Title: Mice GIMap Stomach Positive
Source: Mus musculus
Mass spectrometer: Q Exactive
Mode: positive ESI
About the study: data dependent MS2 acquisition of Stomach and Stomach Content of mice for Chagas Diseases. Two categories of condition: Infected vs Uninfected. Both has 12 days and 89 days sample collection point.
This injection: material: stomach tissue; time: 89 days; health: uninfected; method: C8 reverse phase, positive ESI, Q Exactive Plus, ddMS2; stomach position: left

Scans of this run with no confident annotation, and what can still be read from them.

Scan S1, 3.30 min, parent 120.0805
{"ms2": {"56.0497": [23, "C3H6N+ (loss of C5H4)"], "57.0336": 1, "60.0445": 4, "74.0600": 41, "84.0443": 2, "91.0540": [3, "C7H7+ (loss of CH3N)"], "93.0697": [9, "C7H9+ (loss of HCN)"], "102.0548": 11, "103.0541": [39, "C8H7+ (loss of NH3)"], "120.0806": [100, "C8H10N+ (precursor)"]}}
ID: The ion is C8H10N+. (p = 1.00)

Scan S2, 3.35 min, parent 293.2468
{"ms2": {"55.0544": [9, "C4H7+"], "67.0542": [88, "C5H7+"], "69.0698": [10, "C5H9+"], "79.0541": [12, "C6H7+"], "81.0697": [100, "C6H9+"], "83.0854": [6, "C6H11+"], "91.0541": [5, "C7H7+"], "93.0697": [12, "C7H9+"], "95.0853": [80, "C7H11+"], "105.0696": 4, "107.0853": [8, "C8H11+"], "109.1010": [43, "C8H13+"], "119.0853": [5, "C9H11+"], "121.1009": [8, "C9H13+"], "123.1165": [25, "C9H15+"], "131.0852": [5, "C10H11+"], "133.1009": [4, "C10H13+"], "135.1166": [7, "C10H15+"], "137.1322": [10, "C10H17+"], "145.1009": 4, "147.1164": 4, "149.1322": [4, "C11H17+"], "159.1163": 3, "173.1322": 4, "187.1477": 4, "243.2101": [8, "C18H27+ (loss of CH6O2)"], "261.2209": [9, "C18H29O+ (loss of CH4O)"], "293.2469": [36, "C19H33O2+ (precursor)"]}}
ID: A weak lead: FA 18:3 methyl ester, C19H32O2, [M+H]+. (p = 0.59)

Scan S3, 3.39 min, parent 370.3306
{"ms2": {"55.0545": [12, "C4H7+"], "57.0701": [5, "C4H9+"], "58.9951": 4, "67.0542": [9, "C5H7+"], "69.0698": [6, "C5H9+"], "71.0855": 3, "72.0807": [100, "C4H10N+"], "76.0214": 3, "81.0697": [10, "C6H9+"], "83.0853": 4, "86.0963": 3, "87.0261": 3, "93.0697": 3, "95.0853": [10, "C7H11+"], "109.1010": [4, "C8H13+"], "132.1017": [45, "C6H14NO2+"], "184.0730": 6, "266.2835": 3, "310.3099": 3}}
ID: [M+H]+ of C22H43NO3; a weak lead is 2-(heptadecanoylamino)pentanoic acid, CCCCCCCCCCCCCCCCC(=O)NC(CCC)C(=O)O or something close to it. Likely class: Carboxylic acids and derivatives. (p = 0.52).
Structure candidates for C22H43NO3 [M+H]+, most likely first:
- 2-(heptadecanoylamino)pentanoic acid, CCCCCCCCCCCCCCCCC(=O)NC(CCC)C(=O)O: 11%
- other: 89%

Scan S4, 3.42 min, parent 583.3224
{"ms2": {"55.0545": [7, "C4H7+"], "57.0337": [8, "C3H5O+"], "57.0701": [39, "C4H9+"], "60.0446": 4, "67.0543": [12, "C5H7+"], "69.0699": [10, "C5H9+"], "71.0855": [23, "C5H11+"], "81.0333": [9, "C5H5O+"], "81.0698": [17, "C6H9+"], "83.0854": [9, "C6H11+"], "85.1011": [11, "C6H13+"], "88.0392": 16, "95.0854": [20, "C7H11+"], "97.1011": [10, "C7H13+"], "98.9840": [100, "H4O4P+"], "104.1069": 7, "106.0497": 8, "109.1010": [8, "C8H13+"], "123.1165": [5, "C9H15+"], "155.0101": [99, "C3H8O5P+"], "184.0730": 4, "267.2679": [5, "C18H35O+"], "317.0625": [8, "C9H18O10P+"], "341.3043": [70, "C21H41O3+"], "398.3703": 18, "421.2704": [7, "C21H42O6P+"], "429.3201": [6, "C24H45O6+"], "478.3364": 5}}
ID: A weak lead: LPI 18:0, C27H53O12P, [M+H-H2O]+. (p = 0.53)

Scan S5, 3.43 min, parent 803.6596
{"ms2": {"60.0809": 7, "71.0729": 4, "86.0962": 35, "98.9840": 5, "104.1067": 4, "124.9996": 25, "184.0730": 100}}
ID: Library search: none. Formula: undetermined. Low-mass fragments fit 86.0962 C5H12N+, 60.0809 C3H10N+.

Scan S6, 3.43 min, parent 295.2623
{"ms2": {"55.0545": [67, "C4H7+"], "57.0701": [29, "C4H9+"], "67.0542": [66, "C5H7+"], "69.0699": [100, "C5H9+"], "79.0541": [23, "C6H7+"], "81.0698": [96, "C6H9+"], "83.0854": [69, "C6H11+"], "91.0541": [29, "C7H7+"], "93.0698": [37, "C7H9+"], "95.0854": [85, "C7H11+"], "97.0647": [16, "C6H9O+"], "97.1010": [56, "C7H13+"], "105.0697": [27, "C8H9+"], "107.0854": [29, "C8H11+"], "109.1010": [46, "C8H13+"], "111.1166": [19, "C8H15+"], "119.0854": [31, "C9H11+"], "121.1009": [29, "C9H13+"], "123.1166": [22, "C9H15+"], "133.1010": [33, "C10H13+"], "135.1166": [21, "C10H15+"], "147.1165": [24, "C11H15+"], "149.1322": [20, "C11H17+"], "161.1322": [21, "C12H17+"], "175.1479": 17, "245.2260": [81, "C18H29+ (loss of CH6O2)"], "263.2366": [79, "C18H31O+ (loss of CH4O)"], "295.2630": [15, "C19H35O2+ (precursor)"]}}
ID: A weak lead: FA 18:1;O methyl ester, C19H36O3, [M+H-H2O]+. (p = 0.66)

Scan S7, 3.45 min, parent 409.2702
{"ms2": {"55.0545": [6, "C4H7+"], "57.0337": [11, "C3H5O+"], "57.0701": [7, "C4H9+"], "69.0698": [9, "C5H9+"], "71.0855": [4, "C5H11+"], "81.0697": 3, "83.0854": [9, "C6H11+"], "95.0854": [4, "C7H11+"], "97.1010": [9, "C7H13+"], "111.1167": 4, "112.9996": [100, "CH6O4P+"], "169.0257": [74, "C4H10O5P+"]}}
ID: Ion C20H42O6P+, likely [M+H]+ of C20H41O6P; structure open. (p = 0.90).
Structure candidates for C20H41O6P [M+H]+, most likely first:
- CCCCCCCCCCCCCCCC1OCC(COP(=O)(O)OC)O1 (in silico): 19%
- other: 81%

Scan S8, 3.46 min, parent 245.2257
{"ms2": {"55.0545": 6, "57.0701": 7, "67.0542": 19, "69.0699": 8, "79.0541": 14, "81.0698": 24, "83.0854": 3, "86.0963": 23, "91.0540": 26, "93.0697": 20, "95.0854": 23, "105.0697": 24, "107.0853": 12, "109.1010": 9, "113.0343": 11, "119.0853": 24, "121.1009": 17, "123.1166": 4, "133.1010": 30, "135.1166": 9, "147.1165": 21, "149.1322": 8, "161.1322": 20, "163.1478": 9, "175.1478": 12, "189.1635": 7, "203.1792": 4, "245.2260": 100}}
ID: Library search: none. Formula: undetermined. Mass differences fit C3H6 to 203.1792, C4H8 to 189.1635. Low-mass fragments fit 163.1478 C12H19+, 161.1322 C12H17+, 149.1322 C11H17+, 147.1165 C11H15+, 135.1166 C10H15+, 133.1010 C10H13+, 123.1166 C9H15+, 121.1009 C9H13+, 119.0853 C9H11+, 109.1010 C8H13+, 107.0853 C8H11+, 105.0697 C8H9+, 95.0854 C7H11+, 93.0697 C7H9+, 91.0540 C7H7+, 83.0854 C6H11+, 81.0698 C6H9+, 79.0541 C6H7+, 69.0699 C5H9+, 67.0542 C5H7+, 57.0701 C4H9+, 55.0545 C4H7+.

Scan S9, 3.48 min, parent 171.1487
{"ms2": {"55.0545": [22, "C4H7+"], "69.0699": [10, "C5H9+"], "72.0443": [91, "C3H6NO+ (loss of C6H13N)"], "72.0808": [7, "C4H10N+ (loss of C5H9NO)"], "81.0697": 4, "83.0854": [21, "C6H11+ (loss of C3H8N2O)"], "84.0443": [100, "C4H6NO+ (loss of C5H13N)"], "89.0708": [85, "C3H9N2O+ (loss of C6H10)"], "92.0494": 3, "93.0576": 4, "93.0697": [5, "C7H9+ (loss of C2H10N2O)"], "94.0604": 5, "95.0853": 3, "97.0647": [6, "C6H9O+ (loss of C3H10N2)"], "97.1010": 4, "100.1119": 4, "121.1008": 3, "130.0497": 74, "139.1115": 4, "171.1489": [97, "C9H19N2O+ (precursor)"]}}
ID: Ion C9H19N2O+, likely [M+H]+ of C9H18N2O; structure open. (p = 0.80)

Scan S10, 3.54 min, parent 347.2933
{"ms2": {"55.0545": [11, "C4H7+"], "67.0542": [34, "C5H7+"], "69.0698": [13, "C5H9+"], "79.0541": [27, "C6H7+"], "81.0697": [36, "C6H9+"], "83.0854": [8, "C6H11+"], "91.0540": [13, "C7H7+"], "93.0697": [41, "C7H9+"], "95.0853": [31, "C7H11+"], "105.0697": [16, "C8H9+"], "107.0853": [25, "C8H11+"], "109.1010": [13, "C8H13+"], "119.0853": [10, "C9H11+"], "121.1009": [49, "C9H13+"], "123.1165": [6, "C9H15+"], "131.0852": [6, "C10H11+"], "133.1010": [9, "C10H13+"], "135.1166": [26, "C10H15+"], "147.1166": [6, "C11H15+"], "149.1322": [9, "C11H17+"], "163.1478": [5, "C12H19+"], "174.1273": 10, "177.1634": [7, "C13H21+"], "191.1788": [6, "C14H23+"], "205.1948": [9, "C15H25+"], "263.2001": [6, "C17H27O2+ (loss of C6H12)"], "315.2674": [6, "C22H35O+ (loss of CH4O)"], "347.2936": [100, "C23H39O2+ (precursor)"]}}
ID: Likely the lipid FA 23:4 (C23H38O2, [M+H]+). (p = 0.71)

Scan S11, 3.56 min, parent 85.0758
{"ms2": {"56.0497": [2, "C3H6N+ (loss of CH3N)"], "57.0448": [4, "C2H5N2+ (loss of C2H4)"], "57.0530": 5, "58.0654": [13, "C3H8N+ (loss of HCN)"], "68.0495": [24, "C4H6N+ (loss of NH3)"], "78.8758": 1, "85.0759": [100, "C4H9N2+ (precursor)"]}}
ID: The ion is C4H9N2+. This scan alone may not settle the call. (p = 0.98).
Structure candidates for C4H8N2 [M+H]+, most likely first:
- 4-aminobutanenitrile, N#CCCCN: 10%
- 2-methylpropane-1,3-diimine, CC(C=N)C=N: 3%
- other: 87%

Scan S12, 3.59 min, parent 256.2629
{"ms2": {"53.0024": 1, "55.0545": [3, "C4H7+"], "57.0701": [11, "C4H9+"], "67.0541": [2, "C5H7+"], "69.0699": [4, "C5H9+"], "70.0651": [2, "C4H8N+"], "71.0489": [1, "C4H7O+"], "71.0855": [3, "C5H11+"], "74.0599": [3, "C3H8NO+"], "81.0696": [2, "C6H9+"], "83.0854": [3, "C6H11+"], "85.1010": [1, "C6H13+"], "86.0960": 1, "88.0755": [13, "C4H10NO+"], "95.0853": [2, "C7H11+"], "97.1008": [1, "C7H13+"], "102.0912": [8, "C5H12NO+"], "109.1011": 1, "116.1068": [2, "C6H14NO+"], "145.9769": 1, "163.9876": 1, "182.0962": 2, "187.0037": 2, "210.0915": 1, "213.0194": 2, "215.0347": 2, "228.1011": 1, "256.2630": [100, "C16H34NO+ (precursor)"]}}
ID: [M+H]+ of C16H33NO; probably Palmitamide, CCCCCCCCCCCCCCCC(N)=O or a near isomer. Likely class: Fatty Acyls. (p = 0.85).
Structure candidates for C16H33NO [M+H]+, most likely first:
- Palmitamide, CCCCCCCCCCCCCCCC(N)=O: 85%
- other: 15%

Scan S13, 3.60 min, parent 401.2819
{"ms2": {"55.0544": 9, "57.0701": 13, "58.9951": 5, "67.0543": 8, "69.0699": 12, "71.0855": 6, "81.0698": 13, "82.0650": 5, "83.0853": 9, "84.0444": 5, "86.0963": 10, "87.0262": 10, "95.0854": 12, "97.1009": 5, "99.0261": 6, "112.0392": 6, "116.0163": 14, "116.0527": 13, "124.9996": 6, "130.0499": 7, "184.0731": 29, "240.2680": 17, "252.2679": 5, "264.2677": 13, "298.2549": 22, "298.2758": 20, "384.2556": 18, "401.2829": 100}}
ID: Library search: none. Formula: undetermined. Mass differences fit NH3 to 384.2556. Low-mass fragments fit 130.0499 C5H8NO3+, 112.0392 C5H6NO2+, 97.1009 C7H13+, 95.0854 C7H11+, 86.0963 C5H12N+, 84.0444 C4H6NO+, 83.0853 C6H11+, 82.0650 C5H8N+, 81.0698 C6H9+, 71.0855 C5H11+, 69.0699 C5H9+, 67.0543 C5H7+, 57.0701 C4H9+, 55.0544 C4H7+.

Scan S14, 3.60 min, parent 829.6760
{"ms2": {"60.0809": [7, "C3H10N+"], "71.0729": 4, "86.0962": [33, "C5H12N+"], "98.9840": [5, "H4O4P+"], "104.1068": 3, "124.9996": [23, "C2H6O4P+"], "184.0730": [100, "C5H15NO4P+"]}}
ID: Best ion formula, uncertain: C47H94N2O7P+. (p = 0.64)

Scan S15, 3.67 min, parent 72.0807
{"ms2": {"53.0389": 1, "55.0181": 2, "55.0545": [34, "C4H7+ (loss of NH3)"], "56.0497": [2, "C3H6N+ (loss of CH4)"], "57.0575": 10, "70.0651": 1, "72.0807": [100, "C4H10N+ (precursor)"]}}
ID: The ion is C4H10N+. (p = 1.00)
